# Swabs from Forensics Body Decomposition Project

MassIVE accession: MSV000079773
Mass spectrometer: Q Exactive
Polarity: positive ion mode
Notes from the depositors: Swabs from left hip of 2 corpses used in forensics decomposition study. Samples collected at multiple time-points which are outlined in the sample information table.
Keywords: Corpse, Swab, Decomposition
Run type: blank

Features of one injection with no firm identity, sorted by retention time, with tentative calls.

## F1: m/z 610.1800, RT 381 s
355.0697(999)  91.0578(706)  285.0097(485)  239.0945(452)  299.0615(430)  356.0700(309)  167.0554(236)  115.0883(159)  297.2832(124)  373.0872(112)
Likely siloxane background ion. Estimated probability 0.95.

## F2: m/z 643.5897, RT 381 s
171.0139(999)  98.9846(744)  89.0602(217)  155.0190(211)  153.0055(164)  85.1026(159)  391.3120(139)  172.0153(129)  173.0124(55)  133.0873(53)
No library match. No formula scored well. Small ions: 133.0873 C6H13O3+, 89.0602 C4H9O2+. Often a marker: 89.0602 (polyethylene glycol unit); isomers are possible.

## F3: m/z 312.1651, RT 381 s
239.1486(999)(C10H23O6+ loss of C2H3NO2)  89.0602(652)(C4H9O2+)  133.0860(586)(C6H13O3+ loss of C6H13NO5)  138.0550(313)  267.1436(235)(C11H23O7+ loss of CH3NO)  240.1558(105)  177.1146(99)  91.0556(81)  177.0681(74)  295.2309(74)
Best ion formula, uncertain: C12H26NO8+. The call may need more than this one scan. Estimated probability 0.65.

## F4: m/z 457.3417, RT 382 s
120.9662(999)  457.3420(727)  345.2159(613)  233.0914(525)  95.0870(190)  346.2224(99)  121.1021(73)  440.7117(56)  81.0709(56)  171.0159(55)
Likely Tris(2-ethylhexyl)phosphate, CCCCC(CC)COP(=O)(OCC(CC)CCCC)OCC(CC)CCCC (C24H51O4P, [M+Na]+).

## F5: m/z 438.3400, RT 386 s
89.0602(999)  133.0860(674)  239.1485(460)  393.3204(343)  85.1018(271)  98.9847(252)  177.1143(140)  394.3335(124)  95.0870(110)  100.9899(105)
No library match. Candidate ion formulas, none certain: C22H48NO7+ (score 0.11, explains 66%). Precursor loses CH3NO to 393.3204. Small ions: 89.0602 C4H9O2+, 85.1018 C6H13+. Often a marker: 89.0602 (polyethylene glycol unit); isomers are possible.

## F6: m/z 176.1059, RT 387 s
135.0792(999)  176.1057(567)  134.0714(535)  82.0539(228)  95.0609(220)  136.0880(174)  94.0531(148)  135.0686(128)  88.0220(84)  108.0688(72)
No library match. No formula scored well. Small ions: 134.0714 C7H8N3+.

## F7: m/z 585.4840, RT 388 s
303.2291(999)(C18H32NaO2+)  304.2379(307)  89.0603(267)  305.2500(235)(C20H33O2+)  95.0870(78)  109.1026(75)  83.0868(60)  81.0711(55)(C6H9+)  97.1022(47)(C7H13+)  404.6750(44)
[M+Na]+ of C36H66O4; a weak lead is 11-[(9Z,12Z)-octadeca-9,12-dienoyl]oxyoctadecanoic acid, CCCCCC=CCC=CCCCCCCCC(=O)OC(CCCCCCC)CCCCCCCCCC(=O)O or something close to it. Likely class: Fatty Acyls. Estimated probability 0.50.
Candidates for C36H66O4 [M+Na]+, with the chance of each: FAHFA 36:2, CCCCCCCCC=CCCCCCCCC(=O)OC(C=CCCCCCCCC)CCCCCCC(=O)O: 10%; 12-[(9Z,12Z)-octadeca-9,12-dienoyl]oxyoctadecanoic acid, CCCCCC=CCC=CCCCCCCCC(=O)OC(CCCCCC)CCCCCCCCCCC(=O)O: 10%; 10-[(9Z,12Z)-octadeca-9,12-dienoyl]oxyoctadecanoic acid, CCCCCC=CCC=CCCCCCCCC(=O)OC(CCCCCCCC)CCCCCCCCC(=O)O: 6%; [(Z)-octadec-9-enoyl] (Z)-octadec-9-eneperoxoate, CCCCCCCCC=CCCCCCCCC(=O)OOC(=O)CCCCCCCC=CCCCCCCCC: 5%; 11-[(9Z,12Z)-octadeca-9,12-dienoyl]oxyoctadecanoic acid, CCCCCC=CCC=CCCCCCCCC(=O)OC(CCCCCCC)CCCCCCCCCC(=O)O: 4%; other: 65%

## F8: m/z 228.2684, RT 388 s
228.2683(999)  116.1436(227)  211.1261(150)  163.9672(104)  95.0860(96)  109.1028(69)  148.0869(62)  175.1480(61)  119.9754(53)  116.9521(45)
Best ion formula, uncertain: C15H34N+.

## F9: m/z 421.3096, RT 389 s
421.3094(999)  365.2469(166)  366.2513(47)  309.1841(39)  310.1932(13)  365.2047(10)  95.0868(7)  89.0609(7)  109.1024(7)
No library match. Candidate ion formulas, none certain: C29H41O2+ (score 0.80, explains 64%). Assuming C29H41O2+: peaks explained: 365.2469 C25H33O2+, 309.1841 C21H25O2+, 109.1024 C8H13+. Precursor loses C4H8 to 365.2469.

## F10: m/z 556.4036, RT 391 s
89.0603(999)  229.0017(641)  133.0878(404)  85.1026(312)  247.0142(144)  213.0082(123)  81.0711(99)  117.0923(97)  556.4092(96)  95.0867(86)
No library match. No formula scored well. Small ions: 117.0923 C6H13O2+, 95.0867 C7H11+, 89.0603 C4H9O2+, 81.0711 C6H9+. Often a marker: 89.0603 (polyethylene glycol unit); isomers are possible.

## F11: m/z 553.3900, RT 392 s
313.1803(999)(C15H30NaO3S+)  553.3892(493)(C30H58NaO5S+ (precursor))  314.1833(200)  263.1984(58)(C15H28NaO2+)  313.1458(54)(C14H26NaO4S+)  315.1847(42)
Ion C30H58NaO5S+, likely [M+Na]+ of C30H58O5S; structure open. Estimated probability 0.71.
Candidates for C30H58O5S [M+Na]+, with the chance of each: Didodecyl 3,3'-sulphinylbispropionate, CCCCCCCCCCCCOC(=O)CC[S+]([O-])CCC(=O)OCCCCCCCCCCCC: 37%; other: 63%

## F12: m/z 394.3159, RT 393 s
89.0602(999)(C4H9O2+)  195.1226(587)(C8H19O5+ loss of C12H25NO)  133.0860(567)(C6H13O3+)  349.2943(444)(C19H41O5+ loss of CH3NO)  349.2406(315)  85.1017(250)(C6H13+)  177.1142(166)(C11H15NO+•)  303.2336(122)  151.0982(108)  349.1992(102)
Ion C20H44NO6+, likely [M+NH4]+ of C20H40O6; structure open. Likely class: Carboxylic acids and derivatives. Estimated probability 0.89.
Candidates for C20H40O6 [M+NH4]+, with the chance of each: CCCCCCCCCCCOCCOCCOCCOCCOC=O (in silico): 11%; CCCCCCCCC=COCCOCCOCCOCCOCCO (in silico): 3%; other: 86%

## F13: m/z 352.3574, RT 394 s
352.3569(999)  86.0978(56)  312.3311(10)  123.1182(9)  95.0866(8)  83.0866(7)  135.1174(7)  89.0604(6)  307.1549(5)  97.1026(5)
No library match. No formula scored well. Small ions: 135.1174 C10H15+, 95.0866 C7H11+, 89.0604 C4H9O2+, 83.0866 C6H11+.

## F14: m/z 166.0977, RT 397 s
124.0871(999)(C6H10N3+ loss of C2H2O)  125.0823(534)  166.0974(313)(C8H12N3O+ (precursor))  83.0610(80)(C4H7N2+ loss of C4H5NO)  125.0905(77)  125.0713(68)(C6H9N2O+ loss of C2H3N)  148.0868(43)(C8H10N3+ loss of H2O)
Ion C8H12N3O+, likely [M+H]+ of C8H11N3O; structure open. Estimated probability 0.90.
Candidates for C8H11N3O [M+H]+, with the chance of each: N-(2,5-dimethylpyrimidin-4-yl)acetamide, CC(=O)Nc1nc(C)ncc1C (in silico): 9%; CC(=O)Nc1cnc(C)nc1C (in silico): 4%; CC(=O)Nc1nc(C)cnc1C (in silico): 4%; other: 83%

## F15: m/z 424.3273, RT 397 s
89.0602(999)(C4H9O2+)  133.0858(600)(C6H13O3+)  379.3052(420)(C20H43O6+ loss of CH3NO)  239.1524(380)  85.1017(309)(C6H13+)  380.3141(159)  177.1147(147)(C11H15NO+•)  380.2459(136)  167.0564(94)(C5H11O6+)  191.0021(84)
Best ion formula, uncertain: C21H46NO7+. Estimated probability 0.58.
Candidates for C21H42O7 [M+NH4]+, with the chance of each: CCCCCCCCCCOCCOCCOCCOCCOCCOC=O (in silico): 13%; other: 87%

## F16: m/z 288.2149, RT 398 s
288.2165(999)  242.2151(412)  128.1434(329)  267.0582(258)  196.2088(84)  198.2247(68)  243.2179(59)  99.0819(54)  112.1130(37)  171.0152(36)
Best ion formula, uncertain: C15H30NO4+.

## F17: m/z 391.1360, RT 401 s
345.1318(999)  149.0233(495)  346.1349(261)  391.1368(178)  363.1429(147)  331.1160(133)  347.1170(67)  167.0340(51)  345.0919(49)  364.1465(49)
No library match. No formula scored well. Precursor loses CO to 363.1429, CH2O2 to 345.1318, C2H4O2 to 331.1160.

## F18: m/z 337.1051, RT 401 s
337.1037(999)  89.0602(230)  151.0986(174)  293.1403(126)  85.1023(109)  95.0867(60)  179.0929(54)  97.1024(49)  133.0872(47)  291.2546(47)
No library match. No formula scored well. Small ions: 133.0872 C6H13O3+, 97.1024 C7H13+, 95.0867 C7H11+, 89.0602 C4H9O2+, 85.1023 C6H13+. Often a marker: 133.0872 (polyethylene glycol unit), 89.0602 (polyethylene glycol unit); isomers are possible.

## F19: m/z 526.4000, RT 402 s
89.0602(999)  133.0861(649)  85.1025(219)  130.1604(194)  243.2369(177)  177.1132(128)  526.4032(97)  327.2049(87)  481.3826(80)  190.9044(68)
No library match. No formula scored well. Small ions: 89.0602 C4H9O2+. Often a marker: 89.0602 (polyethylene glycol unit); isomers are possible.

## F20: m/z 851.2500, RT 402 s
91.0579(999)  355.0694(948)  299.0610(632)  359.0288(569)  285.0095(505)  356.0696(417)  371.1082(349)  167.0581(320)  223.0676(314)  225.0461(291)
Likely siloxane background ion. Estimated probability 0.95.

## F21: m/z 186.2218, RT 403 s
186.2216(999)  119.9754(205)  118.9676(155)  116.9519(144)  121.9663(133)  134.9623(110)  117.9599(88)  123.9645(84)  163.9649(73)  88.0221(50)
Best ion formula, uncertain: C12H28N+. Possibly formed in the source.

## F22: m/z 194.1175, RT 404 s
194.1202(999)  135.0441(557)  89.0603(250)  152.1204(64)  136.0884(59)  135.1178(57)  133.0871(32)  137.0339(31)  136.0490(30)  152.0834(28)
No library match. Candidate ion formulas, none certain: C11H16NO2+ (score 0.58, explains 68%). If right, neutral C11H15NO2, [M+H]+. Assuming C11H16NO2+: main product ions: 135.1178 C10H15+, 135.0441 C8H7O2+. Precursor loses C3H9N to 135.0441.

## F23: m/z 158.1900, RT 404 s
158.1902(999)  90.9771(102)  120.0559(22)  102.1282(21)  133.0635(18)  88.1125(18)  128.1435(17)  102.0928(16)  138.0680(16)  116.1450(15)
Best ion formula, uncertain: C10H24N+. The call may need more than this one scan.

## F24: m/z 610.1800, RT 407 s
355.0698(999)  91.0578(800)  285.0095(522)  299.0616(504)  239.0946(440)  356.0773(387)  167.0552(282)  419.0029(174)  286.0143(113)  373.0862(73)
Likely siloxane background ion. Estimated probability 0.95.

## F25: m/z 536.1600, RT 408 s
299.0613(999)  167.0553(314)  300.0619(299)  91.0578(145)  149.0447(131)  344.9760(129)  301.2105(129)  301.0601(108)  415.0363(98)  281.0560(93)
Likely siloxane background ion. Estimated probability 0.95.

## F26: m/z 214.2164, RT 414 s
214.2168(999)(C13H28NO+ (precursor))  99.0808(463)(C6H11O+ loss of C7H17N)  116.1450(293)  128.1450(121)  130.1227(96)(C7H16NO+ loss of C6H12)  157.0262(69)  100.0853(49)  170.1925(37)  95.0865(31)(C7H11+ loss of C6H17NO)
Best ion formula, uncertain: C13H28NO+. The call may need more than this one scan. Estimated probability 0.63.

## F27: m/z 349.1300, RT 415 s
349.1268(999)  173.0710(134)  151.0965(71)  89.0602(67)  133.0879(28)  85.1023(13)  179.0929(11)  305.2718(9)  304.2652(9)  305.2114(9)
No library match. No formula scored well. Small ions: 89.0602 C4H9O2+, 85.1023 C6H13+. Often a marker: 89.0602 (polyethylene glycol unit); isomers are possible.

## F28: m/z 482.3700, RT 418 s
89.0602(999)(C4H9O2+)  133.0859(551)(C6H13O3+)  437.3560(289)  283.1793(270)  85.1025(242)  177.1142(190)(C11H15NO+•)  438.3570(73)  243.2365(61)  130.1608(57)  97.1025(53)(C7H13+)
Best ion formula, uncertain: C24H52NO8+. The call may need more than this one scan. Estimated probability 0.52.
Candidates for C24H48O8 [M+NH4]+, with the chance of each: 3,6,9,12,15,18-Hexaoxatriacontanoic acid, CCCCCCCCCCCCOCCOCCOCCOCCOCCOCC(=O)O: 7%; CCCCCCCCCCCCOC(=O)COCCOCCOCCOCCOCCO (in silico): 3%; other: 90%

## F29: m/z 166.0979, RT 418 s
124.0871(999)(C6H10N3+ loss of C2H2O)  166.0974(291)(C8H12N3O+ (precursor))  125.0823(142)  125.0711(77)(C6H9N2O+ loss of C2H3N)  125.0906(72)  83.0609(62)(C4H7N2+ loss of C4H5NO)  148.0868(44)(C8H10N3+ loss of H2O)
Ion C8H12N3O+, likely [M+H]+ of C8H11N3O; structure open. Estimated probability 0.89.
Candidates for C8H11N3O [M+H]+, with the chance of each: N-(2,5-dimethylpyrimidin-4-yl)acetamide, CC(=O)Nc1nc(C)ncc1C (in silico): 9%; CC(=O)Nc1cnc(C)nc1C (in silico): 4%; CC(=O)Nc1nc(C)cnc1C (in silico): 4%; other: 83%

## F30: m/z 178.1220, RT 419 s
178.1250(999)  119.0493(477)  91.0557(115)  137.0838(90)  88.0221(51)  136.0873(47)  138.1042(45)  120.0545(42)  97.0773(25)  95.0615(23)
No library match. Candidate ion formulas, none certain: C11H16NO+ (score 0.31, explains 48%). Precursor loses C3H9N to 119.0493.

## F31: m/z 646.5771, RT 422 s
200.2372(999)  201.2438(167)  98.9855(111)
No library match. Candidate ion formulas, none certain: C41H76NO4+ (score 0.62, explains 51%).

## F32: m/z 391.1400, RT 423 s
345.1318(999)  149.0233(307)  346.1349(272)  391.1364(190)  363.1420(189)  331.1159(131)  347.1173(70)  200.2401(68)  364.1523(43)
Best ion formula, uncertain: C20H23O8+. The call may need more than this one scan.

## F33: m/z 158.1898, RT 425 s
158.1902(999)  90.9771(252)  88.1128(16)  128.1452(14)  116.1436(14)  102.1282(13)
Best ion formula, uncertain: C10H24N+. The call may need more than this one scan.

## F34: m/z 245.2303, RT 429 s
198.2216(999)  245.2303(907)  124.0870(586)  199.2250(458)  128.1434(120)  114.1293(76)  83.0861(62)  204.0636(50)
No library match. No formula scored well.
